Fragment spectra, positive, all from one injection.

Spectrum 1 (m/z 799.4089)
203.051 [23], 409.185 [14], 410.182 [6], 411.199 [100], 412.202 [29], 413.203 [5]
Ion formula probably C38H64NaO16+. Retention time: 3.7 min.

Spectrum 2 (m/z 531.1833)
137.060 [1], 185.041 [3], 187.072 [1], 201.006 [2], 273.106 [1] (C14H18NaO4+), 329.136 [1], 339.134 [1], 350.108 [1], 351.121 [3], 369.130 [8], 370.131 [1], 501.172 [17] (C24H30NaO10+ (CH2O lost)), 502.176 [3], 503.182 [2] (C24H32NaO10+ (CO lost)), 513.173 [19] (C25H30NaO10+ (H2O lost)), 514.174 [7], 515.185 [1], 531.183 [100] (C25H32NaO11+ precursor)
Tentatively Clemastanin A, COc1cc(C2Oc3c(OC4OC(CO)C(O)C(O)C4O)cc(CCCO)cc3C2CO)ccc1O or a related isomer (C25H32O11, [M+Na]+). Retention time: 3.5 min.
Possible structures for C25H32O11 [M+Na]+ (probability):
Clemastanin A, COc1cc(C2Oc3c(OC4OC(CO)C(O)C(O)C4O)cc(CCCO)cc3C2CO)ccc1O (0.06)
Massonianoside D, COc1cc(C2Oc3c(O)cc(CCCO)cc3C2CO)ccc1OC1OC(CO)C(O)C(O)C1O (0.05)
none of these (0.89)

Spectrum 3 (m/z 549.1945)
158.994 [3], 181.044 [5] (C7H10NaO4+), 189.052 [16], 191.066 [3] (C9H12NaO3+), 191.141 [3], 205.077 [3], 207.065 [3] (C11H11O4+), 209.079 [5], 271.113 [3], 277.108 [2], 285.129 [3], 352.109 [11], 387.144 [32], 388.144 [8], 389.156 [6], 494.007 [3], 547.236 [31], 549.194 [100] (C25H34NaO12+ precursor)
Ion formula probably C25H34NaO12+. This ion alone may not settle the call. Retention time: 3.4 min.

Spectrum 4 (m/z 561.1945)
133.062 [6], 161.056 [7] (C8H10NaO2+), 163.041 [9], 167.067 [8], 181.085 [6] (C10H13O3+), 202.063 [7], 207.101 [13] (C12H15O3+), 223.041 [6], 265.106 [7] (C14H17O5+), 381.130 [7] (C20H22NaO6+), 399.145 [6], 531.183 [10] (C25H32NaO11+ (CH2O lost)), 532.184 [6], 543.187 [19], 544.191 [7], 558.254 [9], 559.259 [11], 561.194 [100] (C26H34NaO12+ precursor)
Ion formula probably C26H34NaO12+. Likely class: Organooxygen compounds. This scan alone may not settle the call. Retention time: 3.5 min.

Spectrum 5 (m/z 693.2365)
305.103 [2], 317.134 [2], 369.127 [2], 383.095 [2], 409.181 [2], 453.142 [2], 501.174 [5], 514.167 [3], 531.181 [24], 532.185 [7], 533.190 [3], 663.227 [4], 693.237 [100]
Mass differences fit CH2O to 663.227, C6H10O5 to 531.181. Formula candidates: C31H42NaO16+ (score 0.12, explains 100%). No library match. Retention time: 3.1 min.

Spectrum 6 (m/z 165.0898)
77.038 [5] (C6H5+ (C4H8O2 lost)), 79.053 [4], 81.033 [19] (C5H5O+ (C5H8O lost)), 91.053 [3], 94.041 [5], 103.054 [9] (C8H7+ (C2H6O2 lost)), 105.068 [13] (C8H9+ (C2H4O2 lost)), 109.027 [100] (C6H5O2+ (C4H8 lost)), 110.030 [9], 122.035 [6], 124.051 [52], 125.054 [5], 133.065 [3], 137.059 [12]
Composition C10H13O2+; not identified further. Likely class: Phenols. Retention time: 4.1 min.

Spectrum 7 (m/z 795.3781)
227.126 [4] (C12H19O4+), 409.111 [10], 409.183 [100], 410.187 [21], 411.163 [46], 412.167 [9]
Ion formula probably C38H60NaO16+. This ion alone may not settle the call. Retention time: 3.2 min.

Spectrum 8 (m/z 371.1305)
98.974 [3], 109.063 [5], 121.100 [4] (C9H13+), 133.100 [13] (C10H13+), 135.079 [9], 137.095 [12] (C9H13O+), 173.011 [3], 191.142 [4] (C13H19O+), 201.007 [3], 227.051 [4], 267.118 [3], 271.040 [7] (C9H12NaO8+), 285.130 [13], 301.098 [5], 309.131 [3] (C14H22NaO6+ (CH2O3 lost)), 327.141 [45] (C14H24NaO7+ (CO2 lost)), 328.142 [6], 371.130 [100] (C15H24NaO9+ precursor)
C15H24NaO9+; most likely C15H24O9 as [M+Na]+. No structure assigned. This scan alone may not settle the call. Retention time: 4.0 min.
Possible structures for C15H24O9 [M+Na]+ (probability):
CCC=CCCOC1OC(COC(=O)CC(=O)O)C(O)C(O)C1O (0.37)
none of these (0.63)

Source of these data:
Source given for the study: food metagenome
Mass spectrometer: maXis
Method: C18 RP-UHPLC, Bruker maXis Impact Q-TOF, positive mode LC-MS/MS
Extract: ethanol
Material: food and beverage
Study: Global Foodomics dataset 3500
